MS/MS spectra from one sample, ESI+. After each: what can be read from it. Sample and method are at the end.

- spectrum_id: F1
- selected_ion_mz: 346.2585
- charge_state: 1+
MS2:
283.0844 Th, 100
69.0342 Th, 31 C4H5O+
173.1169 Th, 28 C9H17O3+ loss of C9H19NO2
109.1010 Th, 23 C8H13+
301.0954 Th, 21
107.0855 Th, 21 C8H11+
95.0856 Th, 20 C7H11+
89.0601 Th, 19
155.1059 Th, 18 C9H15O2+ loss of C9H21NO3
265.0743 Th, 17
67.0548 Th, 15 C5H7+
99.0806 Th, 15 C6H11O+
84.9599 Th, 15
83.0859 Th, 14 C6H11+
121.1015 Th, 14 C9H13+
284.0906 Th, 14
81.0702 Th, 14 C6H9+
93.0702 Th, 13 C7H9+
275.2005 Th, 13 C18H27O2+ loss of H9NO3
198.2211 Th, 13 C13H28N+ loss of C5H8O5
55.0549 Th, 13 C4H7+
149.1320 Th, 12 C11H17+ loss of C7H19NO5
END
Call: Ion formula C18H36NO5+; adduct and structure open. Estimated probability 0.91. Eluted at 2112 s.

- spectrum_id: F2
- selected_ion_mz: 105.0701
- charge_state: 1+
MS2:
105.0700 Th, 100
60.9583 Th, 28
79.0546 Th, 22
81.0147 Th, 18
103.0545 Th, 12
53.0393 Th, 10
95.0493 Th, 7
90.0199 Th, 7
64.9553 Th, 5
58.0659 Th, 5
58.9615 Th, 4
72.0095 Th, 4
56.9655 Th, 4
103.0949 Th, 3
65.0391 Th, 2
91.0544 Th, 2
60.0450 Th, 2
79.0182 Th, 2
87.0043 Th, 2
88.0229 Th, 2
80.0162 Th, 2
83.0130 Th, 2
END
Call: Ion formula C8H9+; adduct and structure open. Eluted at 2115 s.

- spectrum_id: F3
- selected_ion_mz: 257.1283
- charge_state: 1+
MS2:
229.1329 Th, 100 C14H17N2O+ loss of CO
257.1283 Th, 76 C15H17N2O2+ precursor
145.1008 Th, 50 C11H13+ loss of C4H4N2O2
229.0972 Th, 50 C13H13N2O2+ loss of C2H4
242.1044 Th, 46 C14H14N2O2+•
228.0880 Th, 42
81.0703 Th, 36 C6H9+ loss of C9H8N2O2
131.0851 Th, 29 C10H11+ loss of C5H6N2O2
95.0858 Th, 29 C7H11+ loss of C8H6N2O2
212.1054 Th, 24
195.1378 Th, 23
67.0548 Th, 22 C5H7+ loss of C10H10N2O2
159.0798 Th, 22 C11H11O+ loss of C4H6N2O
84.9601 Th, 20
69.0339 Th, 20 C4H5O+ loss of C11H12N2O
195.0914 Th, 20 C13H11N2+ loss of C2H6O2
171.1166 Th, 16 C13H15+ loss of C2H2N2O2
159.1169 Th, 16 C12H15+ loss of C3H2N2O2
69.0703 Th, 16 C5H9+ loss of C10H8N2O2
109.1013 Th, 16 C8H13+ loss of C7H4N2O2
57.0705 Th, 16 C4H9+
121.1011 Th, 15 C9H13+ loss of C6H4N2O2
END
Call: Tentative composition C15H17N2O2+. Estimated probability 0.76. Eluted at 2106 s.

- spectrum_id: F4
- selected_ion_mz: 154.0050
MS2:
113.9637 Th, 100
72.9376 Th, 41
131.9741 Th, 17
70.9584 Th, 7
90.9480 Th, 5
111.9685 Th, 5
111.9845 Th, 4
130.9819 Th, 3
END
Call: Likely inorganic or metal-containing ion. Estimated probability 0.80. Eluted at 2112 s.

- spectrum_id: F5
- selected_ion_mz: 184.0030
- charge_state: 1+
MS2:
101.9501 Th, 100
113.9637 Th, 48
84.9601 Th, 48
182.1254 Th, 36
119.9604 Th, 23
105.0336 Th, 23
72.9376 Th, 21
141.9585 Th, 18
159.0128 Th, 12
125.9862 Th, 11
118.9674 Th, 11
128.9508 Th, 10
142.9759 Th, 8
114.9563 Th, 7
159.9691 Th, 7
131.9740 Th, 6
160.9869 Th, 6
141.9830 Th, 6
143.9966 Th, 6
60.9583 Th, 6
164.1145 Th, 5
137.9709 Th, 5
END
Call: Likely inorganic or metal-containing ion. Estimated probability 0.80. Eluted at 2114 s.

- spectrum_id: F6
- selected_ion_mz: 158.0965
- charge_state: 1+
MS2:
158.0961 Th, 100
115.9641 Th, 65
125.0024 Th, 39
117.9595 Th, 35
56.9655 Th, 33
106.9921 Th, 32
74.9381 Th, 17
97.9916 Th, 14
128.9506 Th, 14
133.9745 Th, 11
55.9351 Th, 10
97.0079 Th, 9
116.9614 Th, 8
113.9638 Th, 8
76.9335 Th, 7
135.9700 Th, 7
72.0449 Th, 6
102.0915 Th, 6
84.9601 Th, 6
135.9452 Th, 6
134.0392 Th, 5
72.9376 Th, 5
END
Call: No formula scored well. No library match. Eluted at 2113 s.

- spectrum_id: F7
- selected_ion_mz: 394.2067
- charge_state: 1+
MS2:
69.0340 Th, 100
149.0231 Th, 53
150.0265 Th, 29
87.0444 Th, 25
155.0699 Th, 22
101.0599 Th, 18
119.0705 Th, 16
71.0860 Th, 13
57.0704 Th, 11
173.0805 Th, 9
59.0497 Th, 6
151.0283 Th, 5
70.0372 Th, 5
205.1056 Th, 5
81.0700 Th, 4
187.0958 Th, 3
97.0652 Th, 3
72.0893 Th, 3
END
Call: Low-mass fragments fit 149.0231 C8H5O3+, 119.0705 C5H11O3+, 101.0599 C5H9O2+, 87.0444 C4H7O2+, 71.0860 C5H11+, 69.0340 C4H5O+, 59.0497 C3H7O+, 57.0704 C4H9+. No formula scored well. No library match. Eluted at 2109 s.

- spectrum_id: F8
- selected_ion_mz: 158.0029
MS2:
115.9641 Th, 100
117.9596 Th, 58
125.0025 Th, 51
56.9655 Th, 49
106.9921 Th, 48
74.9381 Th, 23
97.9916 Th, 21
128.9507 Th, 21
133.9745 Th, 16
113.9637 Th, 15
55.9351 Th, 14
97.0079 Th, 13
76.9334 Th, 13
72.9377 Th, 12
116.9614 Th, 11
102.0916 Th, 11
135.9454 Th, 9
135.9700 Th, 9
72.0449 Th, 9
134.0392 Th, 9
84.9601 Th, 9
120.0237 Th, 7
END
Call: Likely inorganic or metal-containing ion. Estimated probability 0.80. Eluted at 2113 s.

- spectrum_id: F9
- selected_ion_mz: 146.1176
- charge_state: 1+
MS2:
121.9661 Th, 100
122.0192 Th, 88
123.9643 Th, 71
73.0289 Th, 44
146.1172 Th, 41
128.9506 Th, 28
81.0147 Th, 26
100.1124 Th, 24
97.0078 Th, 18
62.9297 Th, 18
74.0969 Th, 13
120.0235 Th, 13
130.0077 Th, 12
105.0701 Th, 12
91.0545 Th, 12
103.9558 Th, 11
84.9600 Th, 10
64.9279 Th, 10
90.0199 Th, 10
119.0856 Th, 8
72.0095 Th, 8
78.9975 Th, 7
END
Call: Tentative composition C7H16NO2+. Much of the strong signal is not assigned to this ion. Eluted at 2109 s.

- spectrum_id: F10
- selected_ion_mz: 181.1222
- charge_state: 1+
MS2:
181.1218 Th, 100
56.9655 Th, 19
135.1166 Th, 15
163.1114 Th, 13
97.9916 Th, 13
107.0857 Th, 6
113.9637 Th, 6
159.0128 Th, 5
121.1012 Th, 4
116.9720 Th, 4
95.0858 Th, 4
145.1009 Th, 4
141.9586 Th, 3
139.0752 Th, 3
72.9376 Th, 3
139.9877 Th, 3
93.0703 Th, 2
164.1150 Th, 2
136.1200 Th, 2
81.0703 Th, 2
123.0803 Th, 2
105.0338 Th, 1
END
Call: Ion formula C11H17O2+; adduct and structure open. Eluted at 2106 s.

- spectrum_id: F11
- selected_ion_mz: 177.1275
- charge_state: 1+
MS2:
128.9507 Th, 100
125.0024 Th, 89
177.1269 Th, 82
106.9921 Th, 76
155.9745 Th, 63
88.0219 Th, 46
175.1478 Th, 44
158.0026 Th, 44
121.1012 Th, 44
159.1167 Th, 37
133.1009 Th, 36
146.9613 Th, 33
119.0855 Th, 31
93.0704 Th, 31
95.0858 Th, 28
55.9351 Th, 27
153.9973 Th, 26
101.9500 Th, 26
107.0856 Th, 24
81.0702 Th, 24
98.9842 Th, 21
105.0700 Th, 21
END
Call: Ion formula C12H17O+; adduct and structure open. Much of the strong signal is not assigned to this ion. Eluted at 2107 s.

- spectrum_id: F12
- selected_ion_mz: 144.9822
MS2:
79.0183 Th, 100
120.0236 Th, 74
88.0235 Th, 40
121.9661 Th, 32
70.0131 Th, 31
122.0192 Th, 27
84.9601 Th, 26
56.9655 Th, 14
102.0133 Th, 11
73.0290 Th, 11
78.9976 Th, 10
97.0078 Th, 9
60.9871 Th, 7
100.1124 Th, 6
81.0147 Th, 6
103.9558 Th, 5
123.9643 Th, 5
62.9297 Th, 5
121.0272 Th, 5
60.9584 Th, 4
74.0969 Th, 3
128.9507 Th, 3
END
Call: Neutral losses: C2H4O2 to 84.9601. No formula scored well. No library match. Eluted at 2114 s.

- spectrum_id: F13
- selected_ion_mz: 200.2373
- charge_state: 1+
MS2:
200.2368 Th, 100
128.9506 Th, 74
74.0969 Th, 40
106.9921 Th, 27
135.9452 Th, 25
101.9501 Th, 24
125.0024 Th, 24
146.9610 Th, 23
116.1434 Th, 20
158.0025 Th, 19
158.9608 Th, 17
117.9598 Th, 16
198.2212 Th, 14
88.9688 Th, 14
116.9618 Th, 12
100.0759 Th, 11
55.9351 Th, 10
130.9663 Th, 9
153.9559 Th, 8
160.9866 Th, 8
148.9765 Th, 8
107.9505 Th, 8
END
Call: Tentative composition C13H30N+. Much of the strong signal is not assigned to this ion. Eluted at 2115 s.

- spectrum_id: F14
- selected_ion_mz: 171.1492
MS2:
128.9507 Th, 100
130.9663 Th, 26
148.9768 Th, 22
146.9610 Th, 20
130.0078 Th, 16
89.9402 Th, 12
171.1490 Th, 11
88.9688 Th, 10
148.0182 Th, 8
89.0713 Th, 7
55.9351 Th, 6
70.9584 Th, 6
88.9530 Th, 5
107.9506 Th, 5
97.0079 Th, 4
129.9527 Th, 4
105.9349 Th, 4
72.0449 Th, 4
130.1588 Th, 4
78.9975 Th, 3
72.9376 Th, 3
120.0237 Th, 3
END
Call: Tentative composition C9H19N2O+. This spectrum alone may not be enough to confirm it. Much of the strong signal is not assigned to this ion. Eluted at 2111 s.

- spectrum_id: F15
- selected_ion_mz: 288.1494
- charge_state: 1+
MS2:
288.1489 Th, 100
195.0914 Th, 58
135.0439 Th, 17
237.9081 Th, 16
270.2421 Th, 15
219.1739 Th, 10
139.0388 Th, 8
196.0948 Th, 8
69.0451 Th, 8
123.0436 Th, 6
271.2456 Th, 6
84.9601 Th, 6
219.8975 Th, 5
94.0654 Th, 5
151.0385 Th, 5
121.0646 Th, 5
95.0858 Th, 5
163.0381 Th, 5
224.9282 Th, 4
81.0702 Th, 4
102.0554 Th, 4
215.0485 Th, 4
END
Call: C19H18N3+; most likely C19H17N3 as [M+H]+. No structure assigned. Eluted at 2112 s.

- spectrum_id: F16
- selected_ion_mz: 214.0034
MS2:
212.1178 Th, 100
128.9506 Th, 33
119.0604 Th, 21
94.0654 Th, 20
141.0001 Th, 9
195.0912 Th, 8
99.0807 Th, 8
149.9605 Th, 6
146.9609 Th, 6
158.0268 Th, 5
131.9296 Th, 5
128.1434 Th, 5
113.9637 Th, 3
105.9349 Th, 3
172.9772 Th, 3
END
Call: No formula scored well. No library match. Eluted at 2110 s.

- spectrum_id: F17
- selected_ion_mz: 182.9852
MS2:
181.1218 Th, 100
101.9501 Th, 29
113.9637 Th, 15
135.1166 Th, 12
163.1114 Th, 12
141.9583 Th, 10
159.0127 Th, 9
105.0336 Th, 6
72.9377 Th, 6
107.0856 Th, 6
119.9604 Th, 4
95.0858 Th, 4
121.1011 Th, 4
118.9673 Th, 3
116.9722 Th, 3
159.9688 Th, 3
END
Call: No formula scored well. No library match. Eluted at 2110 s.

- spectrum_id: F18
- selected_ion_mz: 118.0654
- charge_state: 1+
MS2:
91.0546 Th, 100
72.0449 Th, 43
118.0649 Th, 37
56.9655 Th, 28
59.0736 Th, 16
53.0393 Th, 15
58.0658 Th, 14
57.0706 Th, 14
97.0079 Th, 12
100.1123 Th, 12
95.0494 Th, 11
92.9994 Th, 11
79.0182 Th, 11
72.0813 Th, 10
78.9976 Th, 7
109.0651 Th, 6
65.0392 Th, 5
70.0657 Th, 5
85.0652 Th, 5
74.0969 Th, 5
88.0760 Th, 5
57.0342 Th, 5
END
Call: Ion formula C8H8N+; adduct and structure open. Eluted at 2113 s.

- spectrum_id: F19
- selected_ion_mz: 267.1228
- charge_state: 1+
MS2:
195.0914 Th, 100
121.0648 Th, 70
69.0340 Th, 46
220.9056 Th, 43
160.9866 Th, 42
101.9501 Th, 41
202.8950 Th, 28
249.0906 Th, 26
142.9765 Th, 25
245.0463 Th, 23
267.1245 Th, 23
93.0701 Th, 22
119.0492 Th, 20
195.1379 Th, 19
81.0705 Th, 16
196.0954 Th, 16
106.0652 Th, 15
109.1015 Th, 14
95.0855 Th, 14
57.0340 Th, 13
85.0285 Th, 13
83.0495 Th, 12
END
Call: Ion formula C14H19O5+; adduct and structure open. This scan alone may not settle the call. Much of the strong signal is not assigned to this ion. Eluted at 2115 s.

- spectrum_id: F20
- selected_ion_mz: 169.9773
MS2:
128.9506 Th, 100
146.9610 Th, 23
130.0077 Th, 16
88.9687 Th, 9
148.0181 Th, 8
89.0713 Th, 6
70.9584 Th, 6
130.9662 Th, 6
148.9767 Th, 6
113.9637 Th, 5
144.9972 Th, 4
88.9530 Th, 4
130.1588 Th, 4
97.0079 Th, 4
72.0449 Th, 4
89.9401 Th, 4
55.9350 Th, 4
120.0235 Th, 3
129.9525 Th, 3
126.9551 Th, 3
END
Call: Likely inorganic or metal-containing ion. Estimated probability 0.80. Eluted at 2111 s.

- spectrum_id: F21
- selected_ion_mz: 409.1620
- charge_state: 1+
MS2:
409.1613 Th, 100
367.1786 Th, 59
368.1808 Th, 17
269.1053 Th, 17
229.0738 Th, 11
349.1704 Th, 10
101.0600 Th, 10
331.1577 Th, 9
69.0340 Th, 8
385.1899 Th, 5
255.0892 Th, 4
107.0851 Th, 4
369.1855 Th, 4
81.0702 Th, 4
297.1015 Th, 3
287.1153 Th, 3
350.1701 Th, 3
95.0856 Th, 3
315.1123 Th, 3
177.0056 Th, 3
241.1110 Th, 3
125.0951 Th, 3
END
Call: Ion formula C22H26NaO6+; adduct and structure open. Another ion of the same compound would help confirm this. Much of the strong signal is not assigned to this ion. Eluted at 2115 s.

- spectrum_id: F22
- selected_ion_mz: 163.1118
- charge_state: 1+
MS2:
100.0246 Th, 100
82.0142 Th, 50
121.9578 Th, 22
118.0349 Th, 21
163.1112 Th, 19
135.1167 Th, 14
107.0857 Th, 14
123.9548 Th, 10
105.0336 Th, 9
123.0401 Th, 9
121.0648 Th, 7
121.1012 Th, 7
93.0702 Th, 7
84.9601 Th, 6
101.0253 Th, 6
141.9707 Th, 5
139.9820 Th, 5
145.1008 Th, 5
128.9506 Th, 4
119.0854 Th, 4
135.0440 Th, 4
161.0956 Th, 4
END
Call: Ion formula C11H15O+; adduct and structure open. Possibly formed in the source. Much of the strong signal is not assigned to this ion. Eluted at 2113 s.

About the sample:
Sample origin: Nelumbo nucifera
Acquired on: Q Exactive
Study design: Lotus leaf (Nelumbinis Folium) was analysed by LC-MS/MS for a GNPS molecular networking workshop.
Sample metadata: method: Q Exactive; material: leaf
Title: Workshop molecular network
